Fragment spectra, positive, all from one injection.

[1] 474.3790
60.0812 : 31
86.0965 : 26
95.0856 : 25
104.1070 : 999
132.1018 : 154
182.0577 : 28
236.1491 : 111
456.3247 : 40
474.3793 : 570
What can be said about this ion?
Best ion formula, uncertain: C26H52NO6+. This ion alone may not settle the call. Estimated probability 0.54. It comes off at 403 s.
Peaks:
- 104.1070: C5H14NO+
- 132.1018: C6H14NO2+
- 236.1491: C10H22NO5+
- 474.3793: C26H52NO6+ (precursor)

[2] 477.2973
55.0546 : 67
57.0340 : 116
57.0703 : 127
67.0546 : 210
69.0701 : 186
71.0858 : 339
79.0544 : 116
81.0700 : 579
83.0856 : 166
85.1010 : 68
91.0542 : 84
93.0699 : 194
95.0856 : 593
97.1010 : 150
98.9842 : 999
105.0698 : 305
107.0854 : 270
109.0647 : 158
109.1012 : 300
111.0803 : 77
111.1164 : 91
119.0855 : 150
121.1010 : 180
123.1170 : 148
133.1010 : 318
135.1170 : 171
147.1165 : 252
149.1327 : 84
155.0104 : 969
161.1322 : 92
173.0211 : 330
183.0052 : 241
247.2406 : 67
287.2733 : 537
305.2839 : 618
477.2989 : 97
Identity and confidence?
Best ion formula, uncertain: C29H42NaO4+. This ion alone may not settle the call. Estimated probability 0.81. It comes off at 392 s.
Peaks:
- 55.0546: C4H7+
- 57.0340: C3H5O+
- 57.0703: C4H9+
- 67.0546: C5H7+
- 69.0701: C5H9+
- 71.0858: C5H11+
- 79.0544: C6H7+
- 81.0700: C6H9+
- 83.0856: C6H11+
- 85.1010: C6H13+
- 91.0542: C7H7+
- 93.0699: C7H9+
- 95.0856: C7H11+
- 97.1010: C7H13+
- 105.0698: C8H9+
- 107.0854: C8H11+
- 109.0647: C7H9O+
- 109.1012: C8H13+
- 111.0803: C7H11O+
- 111.1164: C8H15+
- 119.0855: C9H11+
- 123.1170: C9H15+
- 133.1010: C10H13+
- 135.1170: C10H15+
- 147.1165: C11H15+
- 149.1327: C11H17+
- 161.1322: C12H17+
- 173.0211: C8H6NaO3+
- 287.2733: C21H35+ (C8H7NaO4 lost)
- 305.2839: C21H37O+ (C8H5NaO3 lost)
- 477.2989: C29H42NaO4+ (precursor)

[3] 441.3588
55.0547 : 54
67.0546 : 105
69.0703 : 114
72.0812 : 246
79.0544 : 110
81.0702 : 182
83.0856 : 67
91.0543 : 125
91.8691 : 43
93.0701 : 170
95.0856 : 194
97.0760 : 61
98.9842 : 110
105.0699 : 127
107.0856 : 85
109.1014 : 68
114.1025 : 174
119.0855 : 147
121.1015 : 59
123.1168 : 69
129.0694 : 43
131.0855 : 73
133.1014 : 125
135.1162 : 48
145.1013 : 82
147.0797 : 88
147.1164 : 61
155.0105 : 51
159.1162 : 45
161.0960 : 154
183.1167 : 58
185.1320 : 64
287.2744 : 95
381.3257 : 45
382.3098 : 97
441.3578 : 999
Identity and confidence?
Ion C27H45N4O+, likely [M+H]+ of C27H44N4O; structure open. Estimated probability 0.88. It comes off at 387 s.
Peaks:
- 55.0547: C4H7+
- 67.0546: C5H7+
- 69.0703: C5H9+
- 72.0812: C4H10N+
- 79.0544: C6H7+
- 81.0702: C6H9+
- 83.0856: C6H11+
- 91.0543: C7H7+
- 93.0701: C7H9+
- 95.0856: C7H11+
- 97.0760: C5H9N2+
- 105.0699: C8H9+
- 107.0856: C8H11+
- 109.1014: C8H13+
- 114.1025: C5H12N3+
- 119.0855: C9H11+
- 123.1168: C9H15+
- 129.0694: C10H9+
- 131.0855: C10H11+
- 133.1014: C10H13+
- 135.1162: C10H15+
- 145.1013: C11H13+
- 147.0797: C10H11O+
- 147.1164: C11H15+
- 159.1162: C12H15+
- 161.0960: C11H13O+
- 183.1167: C14H15+
- 185.1320: C14H17+
- 381.3257: C26H41N2+ (CH4N2O lost)
- 382.3098: C26H40NO+ (CH5N3 lost)
- 441.3578: C27H45N4O+ (precursor)

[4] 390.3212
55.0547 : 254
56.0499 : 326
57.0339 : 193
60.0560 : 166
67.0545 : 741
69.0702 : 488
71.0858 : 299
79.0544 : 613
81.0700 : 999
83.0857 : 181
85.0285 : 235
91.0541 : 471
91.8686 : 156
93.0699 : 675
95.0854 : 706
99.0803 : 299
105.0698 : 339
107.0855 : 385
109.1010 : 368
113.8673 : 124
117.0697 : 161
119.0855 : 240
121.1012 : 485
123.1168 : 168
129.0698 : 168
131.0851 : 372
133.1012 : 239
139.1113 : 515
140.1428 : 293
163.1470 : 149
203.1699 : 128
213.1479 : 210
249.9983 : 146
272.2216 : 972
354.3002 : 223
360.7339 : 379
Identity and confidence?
Best ion formula, uncertain: C21H44NO5+. Estimated probability 0.52. It comes off at 329 s.
Peaks:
- 55.0547: C4H7+
- 56.0499: C3H6N+
- 57.0339: C3H5O+
- 67.0545: C5H7+
- 69.0702: C5H9+
- 71.0858: C5H11+
- 79.0544: C6H7+
- 81.0700: C6H9+
- 83.0857: C6H11+
- 85.0285: C4H5O2+
- 91.0541: C7H7+
- 93.0699: C7H9+
- 95.0854: C7H11+
- 99.0803: C6H11O+
- 105.0698: C8H9+
- 107.0855: C8H11+
- 109.1010: C8H13+
- 117.0697: C9H9+
- 119.0855: C9H11+
- 123.1168: C9H15+
- 129.0698: C10H9+
- 131.0851: C10H11+
- 133.1012: C10H13+
- 139.1113: C9H15O+
- 140.1428: C9H18N+
- 213.1479: C12H21O3+ (C9H23NO2 lost)
- 272.2216: C15H30NO3+ (C6H14O2 lost)
- 354.3002: C21H40NO3+ (2 H2O lost)

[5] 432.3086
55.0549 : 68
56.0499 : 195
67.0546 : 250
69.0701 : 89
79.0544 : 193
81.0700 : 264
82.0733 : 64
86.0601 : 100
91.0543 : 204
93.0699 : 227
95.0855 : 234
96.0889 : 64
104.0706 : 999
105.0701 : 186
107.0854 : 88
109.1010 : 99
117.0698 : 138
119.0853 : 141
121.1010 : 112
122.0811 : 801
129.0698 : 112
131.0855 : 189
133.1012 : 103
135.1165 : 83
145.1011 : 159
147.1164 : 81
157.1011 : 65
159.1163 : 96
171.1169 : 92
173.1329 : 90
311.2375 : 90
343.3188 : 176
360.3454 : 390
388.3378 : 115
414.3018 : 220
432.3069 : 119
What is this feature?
Ion C26H42NO4+, likely [M+H]+ of C26H41NO4; structure open. Estimated probability 0.86. It comes off at 347 s.
Peaks:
- 55.0549: C4H7+
- 56.0499: C3H6N+
- 67.0546: C5H7+
- 69.0701: C5H9+
- 79.0544: C6H7+
- 81.0700: C6H9+
- 86.0601: C4H8NO+
- 91.0543: C7H7+
- 93.0699: C7H9+
- 95.0855: C7H11+
- 104.0706: C4H10NO2+
- 105.0701: C8H9+
- 107.0854: C8H11+
- 109.1010: C8H13+
- 117.0698: C9H9+
- 119.0853: C9H11+
- 122.0811: C4H12NO3+
- 129.0698: C10H9+
- 131.0855: C10H11+
- 133.1012: C10H13+
- 135.1165: C10H15+
- 145.1011: C11H13+
- 147.1164: C11H15+
- 157.1011: C12H13+
- 159.1163: C12H15+
- 171.1169: C13H15+
- 173.1329: C13H17+
- 311.2375: C22H31O+ (C4H11NO3 lost)
- 432.3069: C26H42NO4+ (precursor)

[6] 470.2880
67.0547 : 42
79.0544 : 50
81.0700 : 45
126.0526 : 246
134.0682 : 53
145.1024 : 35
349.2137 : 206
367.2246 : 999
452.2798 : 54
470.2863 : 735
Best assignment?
Best ion formula, uncertain: C26H41NNaO5+. Estimated probability 0.63. It comes off at 313 s.
Peaks:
- 67.0547: C5H7+
- 79.0544: C6H7+
- 81.0700: C6H9+
- 126.0526: C4H9NNaO2+
- 349.2137: C22H30NaO2+ (C4H11NO3 lost)
- 367.2246: C22H32NaO3+ (C4H9NO2 lost)
- 470.2863: C26H41NNaO5+ (precursor)

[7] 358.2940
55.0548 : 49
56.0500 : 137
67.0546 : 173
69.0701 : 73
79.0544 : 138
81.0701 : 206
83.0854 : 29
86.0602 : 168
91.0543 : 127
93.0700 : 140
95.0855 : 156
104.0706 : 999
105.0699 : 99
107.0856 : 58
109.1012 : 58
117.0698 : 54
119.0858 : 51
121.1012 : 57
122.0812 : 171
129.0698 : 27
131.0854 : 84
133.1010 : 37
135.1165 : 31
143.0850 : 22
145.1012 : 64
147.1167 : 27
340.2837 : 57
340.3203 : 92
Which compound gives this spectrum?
Best ion formula, uncertain: C20H40NO4+. This scan alone may not settle the call. Estimated probability 0.81. It comes off at 359 s.
Peaks:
- 55.0548: C4H7+
- 56.0500: C3H6N+
- 67.0546: C5H7+
- 69.0701: C5H9+
- 79.0544: C6H7+
- 81.0701: C6H9+
- 86.0602: C4H8NO+
- 91.0543: C7H7+
- 93.0700: C7H9+
- 95.0855: C7H11+
- 104.0706: C4H10NO2+
- 105.0699: C8H9+
- 107.0856: C8H11+
- 109.1012: C8H13+
- 117.0698: C9H9+
- 119.0858: C9H11+
- 122.0812: C4H12NO3+
- 131.0854: C10H11+
- 145.1012: C11H13+
- 340.2837: C20H38NO3+ (H2O lost)

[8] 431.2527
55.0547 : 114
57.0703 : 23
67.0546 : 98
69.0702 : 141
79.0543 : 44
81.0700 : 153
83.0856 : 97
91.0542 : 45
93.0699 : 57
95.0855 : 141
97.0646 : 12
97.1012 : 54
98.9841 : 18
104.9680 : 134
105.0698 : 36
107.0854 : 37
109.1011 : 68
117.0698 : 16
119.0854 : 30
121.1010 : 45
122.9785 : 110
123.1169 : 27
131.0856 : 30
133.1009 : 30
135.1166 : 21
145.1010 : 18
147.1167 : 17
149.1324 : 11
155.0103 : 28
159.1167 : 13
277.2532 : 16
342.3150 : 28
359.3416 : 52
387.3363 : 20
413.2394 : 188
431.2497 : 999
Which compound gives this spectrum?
Fragments with one fitting formula: 159.1167 C12H15+, 149.1324 C11H17+, 147.1167 C11H15+, 145.1010 C11H13+, 135.1166 C10H15+, 133.1009 C10H13+, 131.0856 C10H11+, 123.1169 C9H15+, 119.0854 C9H11+, 117.0698 C9H9+, 109.1011 C8H13+, 107.0854 C8H11+, 105.0698 C8H9+, 97.1012 C7H13+, 97.0646 C6H9O+, 95.0855 C7H11+, 93.0699 C7H9+, 91.0542 C7H7+, 83.0856 C6H11+, 81.0700 C6H9+, 79.0543 C6H7+, 69.0702 C5H9+, 67.0546 C5H7+, 57.0703 C4H9+, 55.0547 C4H7+. It comes off at 356 s.

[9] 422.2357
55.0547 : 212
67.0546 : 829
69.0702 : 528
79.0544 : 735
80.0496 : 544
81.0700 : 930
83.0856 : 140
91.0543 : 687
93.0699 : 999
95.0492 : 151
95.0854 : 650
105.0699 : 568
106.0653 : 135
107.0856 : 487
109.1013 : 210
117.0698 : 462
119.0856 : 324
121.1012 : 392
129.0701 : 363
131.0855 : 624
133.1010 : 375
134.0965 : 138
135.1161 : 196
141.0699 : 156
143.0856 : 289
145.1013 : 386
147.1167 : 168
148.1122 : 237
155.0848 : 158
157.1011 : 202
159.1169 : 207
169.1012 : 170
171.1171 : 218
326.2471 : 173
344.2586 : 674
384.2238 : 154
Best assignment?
Best ion formula, uncertain: C23H36NO4S+. Estimated probability 0.75. It comes off at 343 s.
Candidates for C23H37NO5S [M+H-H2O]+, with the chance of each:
- LTE4, CCCCCC=CCC=CC=CC=CC(SCC(N)C(=O)O)C(O)CCCC(=O)O: 0.28
- not listed: 0.72
Peaks:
- 55.0547: C4H7+
- 67.0546: C5H7+
- 69.0702: C5H9+
- 79.0544: C6H7+
- 80.0496: C5H6N+
- 81.0700: C6H9+
- 83.0856: C6H11+
- 91.0543: C7H7+
- 93.0699: C7H9+
- 95.0492: C6H7O+
- 95.0854: C7H11+
- 105.0699: C8H9+
- 106.0653: C7H8N+
- 107.0856: C8H11+
- 109.1013: C8H13+
- 117.0698: C9H9+
- 119.0856: C9H11+
- 129.0701: C10H9+
- 131.0855: C10H11+
- 133.1010: C10H13+
- 134.0965: C9H12N+
- 135.1161: C10H15+
- 141.0699: C11H9+
- 143.0856: C11H11+
- 145.1013: C11H13+
- 147.1167: C11H15+
- 148.1122: C10H14N+
- 155.0848: C12H11+
- 157.1011: C12H13+
- 159.1169: C12H15+
- 169.1012: C13H13+
- 171.1171: C13H15+
- 326.2471: C22H32NO+ (CH4O3S lost)
- 344.2586: C22H34NO2+ (CH2O2S lost)

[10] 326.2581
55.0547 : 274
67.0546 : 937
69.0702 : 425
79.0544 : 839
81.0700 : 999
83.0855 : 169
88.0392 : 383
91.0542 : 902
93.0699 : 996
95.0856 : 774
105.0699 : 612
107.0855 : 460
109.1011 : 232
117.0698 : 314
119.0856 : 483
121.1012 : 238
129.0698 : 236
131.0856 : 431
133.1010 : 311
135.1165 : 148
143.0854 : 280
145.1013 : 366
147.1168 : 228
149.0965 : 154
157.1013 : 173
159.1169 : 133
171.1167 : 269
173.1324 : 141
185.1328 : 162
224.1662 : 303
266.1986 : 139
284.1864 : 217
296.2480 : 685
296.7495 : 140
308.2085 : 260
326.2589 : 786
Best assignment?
Precursor loses CH2O to 296.2480. Fragments with one fitting formula: 173.1324 C13H17+, 171.1167 C13H15+, 159.1169 C12H15+, 157.1013 C12H13+, 147.1168 C11H15+, 145.1013 C11H13+, 143.0854 C11H11+, 135.1165 C10H15+, 133.1010 C10H13+, 131.0856 C10H11+, 129.0698 C10H9+, 119.0856 C9H11+, 117.0698 C9H9+, 109.1011 C8H13+, 107.0855 C8H11+, 105.0699 C8H9+, 95.0856 C7H11+, 93.0699 C7H9+, 91.0542 C7H7+, 88.0392 C3H6NO2+, 83.0855 C6H11+, 81.0700 C6H9+, 79.0544 C6H7+, 69.0702 C5H9+, 67.0546 C5H7+, 55.0547 C4H7+. It comes off at 353 s.

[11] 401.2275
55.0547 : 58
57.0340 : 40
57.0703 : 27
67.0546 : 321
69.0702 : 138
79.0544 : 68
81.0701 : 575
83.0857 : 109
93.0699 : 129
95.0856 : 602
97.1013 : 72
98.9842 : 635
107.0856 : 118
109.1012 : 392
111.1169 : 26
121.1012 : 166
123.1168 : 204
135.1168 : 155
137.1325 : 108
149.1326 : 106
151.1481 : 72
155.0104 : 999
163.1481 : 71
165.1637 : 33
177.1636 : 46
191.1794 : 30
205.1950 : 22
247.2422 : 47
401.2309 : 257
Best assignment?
Fragments with one fitting formula: 163.1481 C12H19+, 151.1481 C11H19+, 149.1326 C11H17+, 137.1325 C10H17+, 135.1168 C10H15+, 123.1168 C9H15+, 109.1012 C8H13+, 107.0856 C8H11+, 97.1013 C7H13+, 95.0856 C7H11+, 93.0699 C7H9+, 83.0857 C6H11+, 81.0701 C6H9+, 79.0544 C6H7+, 69.0702 C5H9+, 67.0546 C5H7+, 55.0547 C4H7+. It comes off at 325 s.

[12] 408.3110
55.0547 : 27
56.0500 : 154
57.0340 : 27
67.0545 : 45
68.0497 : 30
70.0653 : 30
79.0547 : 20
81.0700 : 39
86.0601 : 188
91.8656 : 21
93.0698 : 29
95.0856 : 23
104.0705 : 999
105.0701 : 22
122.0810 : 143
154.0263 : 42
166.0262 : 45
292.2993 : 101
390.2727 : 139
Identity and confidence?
Ion C24H42NO4+, likely [M+H]+ of C24H41NO4; structure open. Estimated probability 0.80. It comes off at 368 s.
Candidates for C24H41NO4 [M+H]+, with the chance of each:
- [bis(2-hydroxyethyl)amino] icosa-5,8,11,14-tetraenoate, CCCCCC=CCC=CCC=CCC=CCCCC(=O)ON(CCO)CCO: 0.24
- not listed: 0.76
Peaks:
- 56.0500: C3H6N+
- 67.0545: C5H7+
- 86.0601: C4H8NO+
- 104.0705: C4H10NO2+
- 122.0810: C4H12NO3+
- 292.2993: C20H38N+ (C4H4O4 lost)

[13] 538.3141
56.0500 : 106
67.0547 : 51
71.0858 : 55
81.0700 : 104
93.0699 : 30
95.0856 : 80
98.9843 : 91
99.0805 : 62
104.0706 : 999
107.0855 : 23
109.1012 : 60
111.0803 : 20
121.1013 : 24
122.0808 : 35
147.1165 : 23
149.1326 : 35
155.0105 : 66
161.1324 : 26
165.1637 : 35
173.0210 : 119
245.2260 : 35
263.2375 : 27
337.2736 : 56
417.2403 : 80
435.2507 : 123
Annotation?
Candidate ion formulas, none certain: C25H49NO9P+ 0.66. Top candidate: [M+H]+ of C25H48NO9P. Under C25H49NO9P+: main product ions: 435.2507 C21H40O7P+, 417.2403 C21H38O6P+, 337.2736 C21H37O3+, 173.0210 C3H10O6P+, 155.0105 C3H8O5P+, 109.1012 C8H13+, 104.0706 C4H10NO2+, 99.0805 C6H11O+, 98.9843 H4O4P+, 95.0856 C7H11+, 81.0700 C6H9+, 71.0858 C5H11+, 67.0547 C5H7+, 56.0500 C3H6N+. It comes off at 308 s.

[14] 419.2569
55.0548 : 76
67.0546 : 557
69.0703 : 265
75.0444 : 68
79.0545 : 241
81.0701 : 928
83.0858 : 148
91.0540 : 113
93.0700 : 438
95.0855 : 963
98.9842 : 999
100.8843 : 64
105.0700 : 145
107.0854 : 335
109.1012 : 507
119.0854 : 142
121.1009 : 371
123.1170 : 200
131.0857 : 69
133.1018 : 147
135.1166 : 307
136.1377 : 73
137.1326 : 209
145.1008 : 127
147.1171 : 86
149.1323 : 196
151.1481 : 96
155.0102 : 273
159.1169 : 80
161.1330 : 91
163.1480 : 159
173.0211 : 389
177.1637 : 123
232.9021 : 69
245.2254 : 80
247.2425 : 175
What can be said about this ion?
Fragments with one fitting formula: 163.1480 C12H19+, 161.1330 C12H17+, 159.1169 C12H15+, 151.1481 C11H19+, 149.1323 C11H17+, 147.1171 C11H15+, 145.1008 C11H13+, 137.1326 C10H17+, 135.1166 C10H15+, 131.0857 C10H11+, 123.1170 C9H15+, 119.0854 C9H11+, 109.1012 C8H13+, 107.0854 C8H11+, 105.0700 C8H9+, 95.0855 C7H11+, 93.0700 C7H9+, 91.0540 C7H7+, 83.0858 C6H11+, 81.0701 C6H9+, 79.0545 C6H7+, 75.0444 C3H7O2+, 69.0703 C5H9+, 67.0546 C5H7+, 55.0548 C4H7+. Candidate ion formulas, none certain: C21H40O6P+ 0.16. It comes off at 304 s.

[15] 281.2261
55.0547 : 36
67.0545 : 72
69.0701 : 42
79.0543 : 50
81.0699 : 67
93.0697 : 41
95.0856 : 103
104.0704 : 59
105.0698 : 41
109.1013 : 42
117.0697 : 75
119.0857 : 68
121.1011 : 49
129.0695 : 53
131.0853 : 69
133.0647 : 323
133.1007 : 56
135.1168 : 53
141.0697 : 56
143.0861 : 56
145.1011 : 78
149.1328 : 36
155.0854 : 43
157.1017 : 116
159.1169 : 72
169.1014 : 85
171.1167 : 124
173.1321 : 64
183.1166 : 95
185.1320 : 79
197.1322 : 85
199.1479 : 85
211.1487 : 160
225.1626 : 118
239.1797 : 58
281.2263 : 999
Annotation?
Precursor loses C3H6 to 239.1797, C4H8 to 225.1626. Fragments with one fitting formula: 173.1321 C13H17+, 171.1167 C13H15+, 169.1014 C13H13+, 159.1169 C12H15+, 157.1017 C12H13+, 155.0854 C12H11+, 149.1328 C11H17+, 145.1011 C11H13+, 141.0697 C11H9+, 135.1168 C10H15+, 133.1007 C10H13+, 131.0853 C10H11+, 129.0695 C10H9+, 119.0857 C9H11+, 117.0697 C9H9+, 109.1013 C8H13+, 105.0698 C8H9+, 95.0856 C7H11+, 93.0697 C7H9+, 81.0699 C6H9+, 79.0543 C6H7+, 69.0701 C5H9+, 67.0545 C5H7+, 55.0547 C4H7+. It comes off at 362 s.

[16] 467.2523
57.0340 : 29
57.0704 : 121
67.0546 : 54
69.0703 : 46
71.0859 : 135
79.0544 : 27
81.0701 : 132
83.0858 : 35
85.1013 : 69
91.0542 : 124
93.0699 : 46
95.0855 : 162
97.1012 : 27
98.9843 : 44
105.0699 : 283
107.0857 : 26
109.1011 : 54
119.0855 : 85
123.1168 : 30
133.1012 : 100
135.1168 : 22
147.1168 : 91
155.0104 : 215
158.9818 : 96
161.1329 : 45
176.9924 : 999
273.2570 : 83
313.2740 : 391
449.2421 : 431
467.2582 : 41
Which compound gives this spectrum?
Precursor loses H2O to 449.2421. Candidate ion formulas, none certain: C23H41NaO6P+ 0.69. Top candidate: [M+Na]+ of C23H41O6P. Under C23H41NaO6P+: fragment formulas: 449.2421 C23H39NaO5P+, 313.2740 C19H37O3+, 273.2570 C20H33+, 176.9924 C3H7NaO5P+, 161.1329 C12H17+, 158.9818 C3H5NaO4P+, 147.1168 C11H15+, 133.1012 C10H13+, 119.0855 C9H11+, 109.1011 C8H13+, 105.0699 C8H9+, 95.0855 C7H11+, 93.0699 C7H9+, 91.0542 C7H7+, 85.1013 C6H13+, 81.0701 C6H9+, 71.0859 C5H11+, 69.0703 C5H9+, 67.0546 C5H7+, 57.0704 C4H9+. It comes off at 376 s.

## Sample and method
Source given for the study: environmental samples
Instrument: Q Exactive
Method: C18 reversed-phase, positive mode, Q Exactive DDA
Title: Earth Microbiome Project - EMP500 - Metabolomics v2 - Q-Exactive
